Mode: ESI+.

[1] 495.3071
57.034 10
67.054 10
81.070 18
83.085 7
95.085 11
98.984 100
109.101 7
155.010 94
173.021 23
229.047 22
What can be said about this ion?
C24H48O8P+; most likely C24H47O8P as [M+H]+. No structure assigned. Likely class: Glycerophospholipids. tR 7.8 min.
Assigned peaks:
  229.047 C6H14O7P+
  173.021 C3H10O6P+
  155.010 C3H8O5P+
  109.101 C8H13+
  98.984 H4O4P+
  95.085 C7H11+
  83.085 C6H11+
  81.070 C6H9+
  67.054 C5H7+
  57.034 C3H5O+

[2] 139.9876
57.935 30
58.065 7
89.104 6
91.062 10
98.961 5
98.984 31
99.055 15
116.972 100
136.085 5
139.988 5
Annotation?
Likely inorganic or metal-containing ion. A better scan would help confirm this. tR 7.8 min.

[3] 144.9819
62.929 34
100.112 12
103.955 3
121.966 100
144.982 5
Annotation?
Likely inorganic or metal-containing ion. tR 7.8 min.

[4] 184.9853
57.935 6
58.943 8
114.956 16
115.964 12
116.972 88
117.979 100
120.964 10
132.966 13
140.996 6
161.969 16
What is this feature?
Likely inorganic or metal-containing ion. tR 7.9 min.

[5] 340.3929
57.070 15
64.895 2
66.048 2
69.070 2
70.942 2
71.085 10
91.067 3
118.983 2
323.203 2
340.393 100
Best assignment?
Tentative composition C23H50N+. Likely class: Organonitrogen compounds. A better scan would help confirm this. tR 7.9 min.
Assigned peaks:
  340.393 precursor
  71.085 C5H11+
  69.070 C5H9+
  57.070 C4H9+

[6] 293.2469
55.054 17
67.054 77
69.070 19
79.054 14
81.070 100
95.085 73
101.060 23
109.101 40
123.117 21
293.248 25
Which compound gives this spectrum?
Tentatively the lipid FA 18:3 methyl ester (C19H32O2, [M+H]+). tR 8.0 min.
Assigned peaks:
  293.248 precursor
  123.117 C9H15+
  109.101 C8H13+
  101.060 C5H9O2+
  95.085 C7H11+
  81.070 C6H9+
  79.054 C6H7+
  69.070 C5H9+
  67.054 C5H7+
  55.054 C4H7+

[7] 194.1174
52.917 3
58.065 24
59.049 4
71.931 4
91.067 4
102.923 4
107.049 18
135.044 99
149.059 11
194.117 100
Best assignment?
[M]+ of C11H16NO2; best candidate, uncertain: (4-carboxyphenyl)methyl-trimethylazanium, C[N+](C)(C)Cc1ccc(C(=O)O)cc1. tR 8.0 min.
Assigned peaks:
  194.117 precursor
  149.059 C9H9O2+
  135.044 C8H7O2+
  107.049 C7H7O+
  58.065 C3H8N+
Candidates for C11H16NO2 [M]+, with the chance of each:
  (4-carboxyphenyl)methyl-trimethylazanium, C[N+](C)(C)Cc1ccc(C(=O)O)cc1 (56%)
  (3-carboxyphenyl)methyl-trimethylazanium, C[N+](C)(C)Cc1cccc(C(=O)O)c1 (6%)
  not listed (38%)

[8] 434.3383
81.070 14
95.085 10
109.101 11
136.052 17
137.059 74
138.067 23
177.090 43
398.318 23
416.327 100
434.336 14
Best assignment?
Mass differences fit H2O to 416.327, 2 H2O to 398.318. Low-mass fragments fit 109.101 C8H13+, 95.085 C7H11+, 81.070 C6H9+. Formula candidates: C23H49NO4P+ (score 0.40, explains 97%); C25H44N3O3+ (score 0.14, explains 94%). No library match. tR 8.0 min.

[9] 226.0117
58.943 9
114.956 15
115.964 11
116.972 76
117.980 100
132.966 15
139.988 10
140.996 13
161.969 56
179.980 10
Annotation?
Likely inorganic or metal-containing ion. tR 8.0 min.

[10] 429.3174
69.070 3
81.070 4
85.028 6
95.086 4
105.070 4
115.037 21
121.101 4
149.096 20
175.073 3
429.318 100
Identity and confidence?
Tentative composition C22H46NaO6+. tR 8.0 min.
Assigned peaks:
  429.318 precursor
  149.096 C10H13O+
  121.101 C9H13+
  115.037 C3H8NaO3+
  105.070 C8H9+
  95.086 C7H11+
  85.028 C4H5O2+
  81.070 C6H9+
  69.070 C5H9+

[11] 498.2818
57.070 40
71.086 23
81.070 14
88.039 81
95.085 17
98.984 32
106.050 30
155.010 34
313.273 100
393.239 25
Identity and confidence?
Tentatively the lipid LPS 16:0 (C22H44NO9P, [M+H]+). tR 8.0 min.
Assigned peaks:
  393.239 C19H38O6P+
  313.273 C19H37O3+
  155.010 C3H8O5P+
  106.050 C3H8NO3+
  98.984 H4O4P+
  95.085 C7H11+
  88.039 C3H6NO2+
  81.070 C6H9+
  71.086 C5H11+
  57.070 C4H9+

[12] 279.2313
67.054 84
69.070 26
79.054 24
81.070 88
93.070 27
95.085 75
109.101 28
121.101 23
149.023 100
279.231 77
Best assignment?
Ion formula C18H31O2+; adduct and structure open. tR 8.1 min.
Assigned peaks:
  279.231 precursor
  121.101 C9H13+
  109.101 C8H13+
  95.085 C7H11+
  93.070 C7H9+
  81.070 C6H9+
  79.054 C6H7+
  69.070 C5H9+
  67.054 C5H7+

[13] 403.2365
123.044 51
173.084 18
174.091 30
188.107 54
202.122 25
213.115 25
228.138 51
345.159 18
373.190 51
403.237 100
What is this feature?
Formula candidates: C26H31N2O2+ (score 0.50, explains 89%); C18H35N4O4S+ (score 0.09, explains 100%). The first would be C26H30N2O2 as [M+H]+. If C26H31N2O2+: fragments: 373.190 C24H25N2O2+, 345.159 C22H21N2O2+, 228.138 C15H18NO+, 202.122 C13H16NO+, 188.107 C12H14NO+, 174.091 C11H12NO+, 123.044 C7H7O2+. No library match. tR 8.1 min.

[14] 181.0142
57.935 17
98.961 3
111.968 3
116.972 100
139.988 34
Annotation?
Likely inorganic or metal-containing ion. tR 8.1 min.

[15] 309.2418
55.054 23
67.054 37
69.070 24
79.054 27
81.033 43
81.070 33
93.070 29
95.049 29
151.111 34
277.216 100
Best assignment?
Tentatively the lipid FA 18:3;O methyl ester (C19H32O3, [M+H]+). tR 8.2 min.
Assigned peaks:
  277.216 C18H29O2+
  151.111 C10H15O+
  95.049 C6H7O+
  93.070 C7H9+
  81.070 C6H9+
  81.033 C5H5O+
  79.054 C6H7+
  69.070 C5H9+
  67.054 C5H7+
  55.054 C4H7+

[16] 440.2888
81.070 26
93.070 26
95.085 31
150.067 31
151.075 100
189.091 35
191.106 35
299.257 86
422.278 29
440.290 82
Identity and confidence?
Mass differences fit H2O to 422.278. Formula candidates: C26H38N3O3+ (score 0.77, explains 100%). The first would be C26H37N3O3 as [M+H]+. If C26H38N3O3+: main product ions: 422.278 C26H36N3O2+, 191.106 C12H15O2+, 189.091 C12H13O2+, 151.075 C9H11O2+, 95.085 C7H11+, 93.070 C7H9+, 81.070 C6H9+. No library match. tR 8.2 min.

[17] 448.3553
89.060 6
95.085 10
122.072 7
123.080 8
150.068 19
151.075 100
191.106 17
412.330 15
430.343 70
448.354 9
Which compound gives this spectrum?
Low-mass fragments fit 123.080 C8H11O+, 95.085 C7H11+, 89.060 C4H9O2+. Formula: undetermined. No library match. tR 8.2 min.

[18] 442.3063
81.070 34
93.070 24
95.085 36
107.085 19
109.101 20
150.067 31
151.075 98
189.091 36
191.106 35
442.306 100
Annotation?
Formula candidates: C26H40N3O3+ (score 0.80, explains 100%). The first would be C26H39N3O3 as [M+H]+. If C26H40N3O3+: fragments: 191.106 C12H15O2+, 189.091 C12H13O2+, 151.075 C9H11O2+, 109.101 C8H13+, 107.085 C8H11+, 95.085 C7H11+, 93.070 C7H9+, 81.070 C6H9+. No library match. tR 8.2 min.

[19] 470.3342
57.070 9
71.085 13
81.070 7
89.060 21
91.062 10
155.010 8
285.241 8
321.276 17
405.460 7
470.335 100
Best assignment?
Tentative composition C26H45N3NaO3+. tR 8.3 min.
Assigned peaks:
  470.335 precursor
  321.276 C19H38NaO2+
  81.070 C6H9+
  71.085 C5H11+
  57.070 C4H9+
Candidates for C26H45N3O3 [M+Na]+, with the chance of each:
  [3-(dimethylcarbamoylamino)phenyl] N,N-dioctylcarbamate, CCCCCCCCN(CCCCCCCC)C(=O)Oc1cccc(NC(=O)N(C)C)c1 (16%)
  not listed (84%)

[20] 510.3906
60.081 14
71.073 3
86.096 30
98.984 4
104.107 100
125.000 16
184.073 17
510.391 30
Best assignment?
C26H57NO6P+; most likely C26H56NO6P as [M+H]+. No structure assigned. tR 8.3 min.
Assigned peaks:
  510.391 precursor
  184.073 C5H15NO4P+
  125.000 C2H6O4P+
  104.107 C5H14NO+
  98.984 H4O4P+
  86.096 C5H12N+
  60.081 C3H10N+

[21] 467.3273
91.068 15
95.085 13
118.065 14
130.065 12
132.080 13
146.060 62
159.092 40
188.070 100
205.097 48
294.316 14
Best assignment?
Tentatively the lipid FA 18:2 amide of tryptophan (C29H42N2O3, [M+H]+). tR 8.3 min.
Assigned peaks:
  205.097 C11H13N2O2+
  188.070 C11H10NO2+
  159.092 C10H11N2+
  146.060 C9H8NO+
  132.080 C9H10N+
  130.065 C9H8N+
  118.065 C8H8N+
  95.085 C7H11+

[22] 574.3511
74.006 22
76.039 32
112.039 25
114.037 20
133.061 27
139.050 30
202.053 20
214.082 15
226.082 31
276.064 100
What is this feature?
Low-mass fragments fit 139.050 C6H7N2O2+, 112.039 C5H6NO2+, 76.039 C2H6NO2+. Formula: undetermined. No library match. tR 8.3 min.

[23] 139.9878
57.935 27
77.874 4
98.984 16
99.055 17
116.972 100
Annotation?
Likely inorganic or metal-containing ion. tR 8.3 min.

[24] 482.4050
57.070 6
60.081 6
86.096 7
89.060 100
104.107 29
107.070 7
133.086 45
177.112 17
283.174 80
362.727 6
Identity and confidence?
Tentative composition C25H56NO7+. tR 8.4 min.
Assigned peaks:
  283.174 C12H27O7+
  107.070 C4H11O3+
  57.070 C4H9+

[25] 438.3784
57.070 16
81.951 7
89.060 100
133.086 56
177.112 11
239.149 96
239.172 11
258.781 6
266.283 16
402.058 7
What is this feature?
C23H52NO6+; most likely C23H48O6 as [M+NH4]+. No structure assigned. tR 8.4 min.
Assigned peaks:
  239.149 C10H23O6+
  57.070 C4H9+
Candidates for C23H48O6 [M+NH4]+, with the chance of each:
  2-[2-[2-[2-(2-tridecoxyethoxy)ethoxy]ethoxy]ethoxy]ethanol, CCCCCCCCCCCCCOCCOCCOCCOCCOCCO (13%)
  CCCCCCCCCCCC(C)OCCOCCOCCOCCOCCO (in silico) (8%)
  CCCCCCCC(CCCCC)OCCOCCOCCOCCOCCO (3%)
  not listed (76%)

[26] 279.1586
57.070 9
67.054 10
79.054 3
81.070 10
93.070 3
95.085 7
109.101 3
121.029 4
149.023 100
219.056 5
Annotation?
Tentatively Dibutyl phthalate, CCCCOC(=O)c1ccccc1C(=O)OCCCC or a related isomer (C16H22O4, [M+H]+). Likely class: Benzene and substituted derivatives. tR 8.4 min.
Assigned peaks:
  149.023 C8H5O3+
  121.029 C7H5O2+
  95.085 C7H11+
  81.070 C6H9+
  67.054 C5H7+
  57.070 C4H9+
Candidates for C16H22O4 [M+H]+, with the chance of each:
  Dibutyl phthalate, CCCCOC(=O)c1ccccc1C(=O)OCCCC (65%)
  Diisobutyl phthalate, CC(C)COC(=O)c1ccccc1C(=O)OCC(C)C (8%)
  not listed (27%)

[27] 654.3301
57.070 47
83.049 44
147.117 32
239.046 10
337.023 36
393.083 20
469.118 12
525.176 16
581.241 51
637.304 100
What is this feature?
[M+NH4]+ of C33H50O8P2; best candidate, uncertain: CC(C)(C)c1ccc(OP2(=O)OCC3(CO2)COP(=O)(Oc2ccc(C(C)(C)C)cc2C(C)(C)C)OC3)c(C(C)(C)C)c1. tR 8.5 min.
Assigned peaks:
  637.304 C33H51O8P2+
  581.241 C29H43O8P2+
  469.118 C21H27O8P2+
  337.023 C11H15O8P2+
  239.046 C11H12O4P+
  147.117 C11H15+
  83.049 C5H7O+
  57.070 C4H9+
Candidates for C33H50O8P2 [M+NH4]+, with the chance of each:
  CC(C)(C)c1ccc(OP2(=O)OCC3(CO2)COP(=O)(Oc2ccc(C(C)(C)C)cc2C(C)(C)C)OC3)c(C(C)(C)C)c1 (51%)
  not listed (49%)

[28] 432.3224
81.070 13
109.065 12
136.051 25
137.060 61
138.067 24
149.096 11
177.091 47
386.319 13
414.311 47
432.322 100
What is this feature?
Mass differences fit H2O to 414.311. Formula candidates: C23H47NO4P+ (score 0.50, explains 97%); C25H42N3O3+ (score 0.48, explains 95%). The first would be C23H46NO4P as [M+H]+. If C23H47NO4P+: fragments: 414.311 C23H45NO3P+, 149.096 C10H13O+, 109.065 C7H9O+, 81.070 C6H9+. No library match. tR 8.5 min.

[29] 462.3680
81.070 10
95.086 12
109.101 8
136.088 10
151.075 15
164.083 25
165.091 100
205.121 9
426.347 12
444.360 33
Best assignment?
Mass differences fit 2 H2O to 426.347. Low-mass fragments fit 109.101 C8H13+, 95.086 C7H11+, 81.070 C6H9+. Formula candidates: C25H53NO4P+ (score 0.11, explains 88%). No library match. tR 8.5 min.

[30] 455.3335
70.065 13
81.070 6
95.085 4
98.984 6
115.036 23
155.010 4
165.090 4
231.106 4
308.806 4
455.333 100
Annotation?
Low-mass fragments fit 95.085 C7H11+, 81.070 C6H9+, 70.065 C4H8N+. Possible markers: 70.065 (proline immonium). Formula: undetermined. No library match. tR 8.5 min.

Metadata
Source: Mus musculus
Mass spectrometer: Q Exactive
Sample: extract: 70% methanol; material: feces
Dataset: BAAT knockout mouse metabolome
Repository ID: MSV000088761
